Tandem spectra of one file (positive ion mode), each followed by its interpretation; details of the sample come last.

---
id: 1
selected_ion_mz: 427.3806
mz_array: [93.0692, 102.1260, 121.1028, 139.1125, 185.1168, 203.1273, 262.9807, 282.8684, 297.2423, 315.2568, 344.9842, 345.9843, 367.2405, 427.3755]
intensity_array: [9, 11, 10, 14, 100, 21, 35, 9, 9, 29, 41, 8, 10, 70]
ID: Ion C26H51O4+, likely [M+H]+ of C26H50O4; structure open. Elutes at 11.4 min.

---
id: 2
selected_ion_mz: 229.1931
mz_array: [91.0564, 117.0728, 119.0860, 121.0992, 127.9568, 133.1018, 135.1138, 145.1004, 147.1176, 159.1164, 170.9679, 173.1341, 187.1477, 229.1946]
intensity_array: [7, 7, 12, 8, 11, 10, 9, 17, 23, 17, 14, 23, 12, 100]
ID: By mass alone: 159.1164 C12H15+. No confident formula. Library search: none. Elutes at 10.5 min.

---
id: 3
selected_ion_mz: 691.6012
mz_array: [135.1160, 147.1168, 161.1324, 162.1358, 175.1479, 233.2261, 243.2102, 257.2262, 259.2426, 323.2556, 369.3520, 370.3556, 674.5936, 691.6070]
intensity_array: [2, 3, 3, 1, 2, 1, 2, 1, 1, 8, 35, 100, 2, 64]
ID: Composition C47H79O3+; not identified further. Much of the strong signal is not assigned to this ion. Elutes at 10.5 min.

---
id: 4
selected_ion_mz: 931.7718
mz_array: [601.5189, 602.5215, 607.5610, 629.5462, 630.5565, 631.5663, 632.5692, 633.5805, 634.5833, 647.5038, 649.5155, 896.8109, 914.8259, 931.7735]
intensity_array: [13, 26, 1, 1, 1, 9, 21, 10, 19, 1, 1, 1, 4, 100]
ann: [null, null, null, null, null, null, null, null, null, "C41H68NaO4+", null, null, null, "C59H104NaO6+ precursor"]
ID: Ion formula probably C59H104NaO6+. Elutes at 10.7 min.

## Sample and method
Sample origin: Ovis aries
Sample metadata: treatment: untreated control; material: plasma; dose: none
Dataset: Metabolomics Workbench ST000686 - GNPS - Lipodomics and Gestational bisphenol A (BPA) exposure
